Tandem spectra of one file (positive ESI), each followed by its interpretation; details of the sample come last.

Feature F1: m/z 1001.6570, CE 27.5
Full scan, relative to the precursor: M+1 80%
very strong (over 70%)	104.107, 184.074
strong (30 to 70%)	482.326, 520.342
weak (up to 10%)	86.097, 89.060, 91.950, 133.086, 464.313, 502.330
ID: By mass alone: 104.107 C5H14NO+, 89.060 C4H9O2+. Commonly read as 104.107 (choline), though other structures fit. Retention time: 159 s.

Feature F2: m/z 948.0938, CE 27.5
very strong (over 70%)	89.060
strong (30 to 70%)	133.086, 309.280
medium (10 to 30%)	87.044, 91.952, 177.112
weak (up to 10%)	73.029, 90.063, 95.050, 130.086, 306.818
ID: By mass alone: 89.060 C4H9O2+, 87.044 C4H7O2+, 73.029 C3H5O2+. Commonly read as 89.060 (polyethylene glycol unit), though other structures fit. Retention time: 159 s.

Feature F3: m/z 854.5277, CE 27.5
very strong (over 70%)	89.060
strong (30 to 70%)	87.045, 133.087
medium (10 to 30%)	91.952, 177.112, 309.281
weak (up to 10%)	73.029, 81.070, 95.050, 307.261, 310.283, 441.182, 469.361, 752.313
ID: By mass alone: 89.060 C4H9O2+, 87.045 C4H7O2+, 81.070 C6H9+, 73.029 C3H5O2+. Commonly read as 89.060 (polyethylene glycol unit), though other structures fit. Retention time: 160 s.

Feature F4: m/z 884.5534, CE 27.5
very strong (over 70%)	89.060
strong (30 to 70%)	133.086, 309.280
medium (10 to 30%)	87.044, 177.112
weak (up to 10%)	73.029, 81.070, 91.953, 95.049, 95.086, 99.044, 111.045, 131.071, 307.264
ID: By mass alone: 89.060 C4H9O2+, 87.044 C4H7O2+, 73.029 C3H5O2+. Commonly read as 89.060 (polyethylene glycol unit), though other structures fit. The spectrum may be mixed. Retention time: 163 s.

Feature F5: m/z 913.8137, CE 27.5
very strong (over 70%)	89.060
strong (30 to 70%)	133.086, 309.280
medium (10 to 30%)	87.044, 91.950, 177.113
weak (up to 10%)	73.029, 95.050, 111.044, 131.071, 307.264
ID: By mass alone: 89.060 C4H9O2+, 87.044 C4H7O2+, 73.029 C3H5O2+. Commonly read as 89.060 (polyethylene glycol unit), though other structures fit. Retention time: 163 s.

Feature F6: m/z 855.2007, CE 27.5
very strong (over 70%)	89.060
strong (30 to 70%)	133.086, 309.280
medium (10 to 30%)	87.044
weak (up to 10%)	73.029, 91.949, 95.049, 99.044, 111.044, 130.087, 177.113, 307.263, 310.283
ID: By mass alone: 89.060 C4H9O2+, 87.044 C4H7O2+, 73.029 C3H5O2+. Commonly read as 89.060 (polyethylene glycol unit), though other structures fit. The spectrum may be mixed. Retention time: 167 s.

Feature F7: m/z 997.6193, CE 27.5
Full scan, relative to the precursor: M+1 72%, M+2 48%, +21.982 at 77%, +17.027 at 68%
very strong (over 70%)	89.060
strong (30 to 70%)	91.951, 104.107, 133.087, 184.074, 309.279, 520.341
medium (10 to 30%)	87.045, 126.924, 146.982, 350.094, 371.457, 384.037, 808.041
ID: By mass alone: 104.107 C5H14NO+, 89.060 C4H9O2+, 87.045 C4H7O2+. Commonly read as 104.107 (choline), 89.060 (polyethylene glycol unit), though other structures fit. Retention time: 169 s.

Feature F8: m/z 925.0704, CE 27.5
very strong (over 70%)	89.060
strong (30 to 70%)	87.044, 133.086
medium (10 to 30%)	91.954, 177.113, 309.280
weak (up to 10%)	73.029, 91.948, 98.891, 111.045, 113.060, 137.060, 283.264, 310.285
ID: By mass alone: 89.060 C4H9O2+, 87.044 C4H7O2+. Commonly read as 89.060 (polyethylene glycol unit), though other structures fit. Retention time: 171 s.

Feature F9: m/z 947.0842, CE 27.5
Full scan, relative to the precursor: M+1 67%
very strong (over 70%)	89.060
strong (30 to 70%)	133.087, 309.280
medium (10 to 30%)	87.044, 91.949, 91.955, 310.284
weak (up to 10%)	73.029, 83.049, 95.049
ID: By mass alone: 89.060 C4H9O2+, 87.044 C4H7O2+, 73.029 C3H5O2+. Commonly read as 89.060 (polyethylene glycol unit), though other structures fit. Retention time: 171 s.

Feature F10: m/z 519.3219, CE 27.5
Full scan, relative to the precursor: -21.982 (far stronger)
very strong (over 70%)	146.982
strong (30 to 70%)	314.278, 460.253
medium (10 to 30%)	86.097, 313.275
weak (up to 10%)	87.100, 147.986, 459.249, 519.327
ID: Tentative composition C24H50NNaO7P+. What was isolated is the M+1 isotope of that ion. Retention time: 172 s.

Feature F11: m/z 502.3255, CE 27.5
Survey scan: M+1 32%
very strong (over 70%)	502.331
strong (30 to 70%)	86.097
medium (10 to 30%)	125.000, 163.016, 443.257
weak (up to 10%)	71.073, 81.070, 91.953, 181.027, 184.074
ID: Likely formula C26H48NO6P ([M+H]+, ion C26H49NO6P+). Retention time: 172 s.
Assigned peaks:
- 81.070 = C6H9+
- 86.097 = C5H12N+
- 125.000 = C2H6O4P+
- 163.016 = C5H8O4P+
- 181.027 = C5H10O5P+
- 184.074 = C5H15NO4P+
- 443.257 = C23H40O6P+ loss of C3H9N
- 502.331 = C26H49NO6P+ (precursor)

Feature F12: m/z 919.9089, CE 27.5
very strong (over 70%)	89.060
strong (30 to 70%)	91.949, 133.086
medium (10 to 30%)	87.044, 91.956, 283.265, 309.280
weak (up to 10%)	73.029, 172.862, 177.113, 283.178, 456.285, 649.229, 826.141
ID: By mass alone: 89.060 C4H9O2+, 87.044 C4H7O2+, 73.029 C3H5O2+. Commonly read as 89.060 (polyethylene glycol unit), though other structures fit. Retention time: 175 s.

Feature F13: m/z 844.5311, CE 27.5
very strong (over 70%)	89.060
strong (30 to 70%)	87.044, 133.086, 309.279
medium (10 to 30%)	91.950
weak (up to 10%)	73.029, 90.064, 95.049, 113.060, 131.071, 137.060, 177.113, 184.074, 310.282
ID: By mass alone: 89.060 C4H9O2+, 87.044 C4H7O2+, 73.029 C3H5O2+. Commonly read as 89.060 (polyethylene glycol unit), though other structures fit. The spectrum may be mixed. Retention time: 175 s.

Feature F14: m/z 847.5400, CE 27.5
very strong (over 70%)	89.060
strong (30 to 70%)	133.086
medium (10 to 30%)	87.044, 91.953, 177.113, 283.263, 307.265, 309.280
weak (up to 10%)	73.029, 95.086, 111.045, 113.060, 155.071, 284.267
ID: By mass alone: 95.086 C7H11+, 89.060 C4H9O2+, 87.044 C4H7O2+, 73.029 C3H5O2+. Commonly read as 89.060 (polyethylene glycol unit), though other structures fit. The spectrum may be mixed. Retention time: 175 s.

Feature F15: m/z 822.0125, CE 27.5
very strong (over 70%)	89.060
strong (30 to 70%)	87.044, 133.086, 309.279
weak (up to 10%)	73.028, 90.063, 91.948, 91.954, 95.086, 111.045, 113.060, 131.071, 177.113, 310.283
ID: By mass alone: 89.060 C4H9O2+, 87.044 C4H7O2+, 73.028 C3H5O2+. Commonly read as 89.060 (polyethylene glycol unit), though other structures fit. The spectrum may be mixed. Retention time: 176 s.

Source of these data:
Source: Mus musculus
MS platform: Thermo Q Exactive Orbitrap
Medium: high-fat diet
Material: blood plasma
Treatment: vehicle
Sample metadata: chromatography: Reversed phase; Thermo Acclaim C30 (150 x 2.1mm,3um); diet: HFD; sample source: Plasma
Study: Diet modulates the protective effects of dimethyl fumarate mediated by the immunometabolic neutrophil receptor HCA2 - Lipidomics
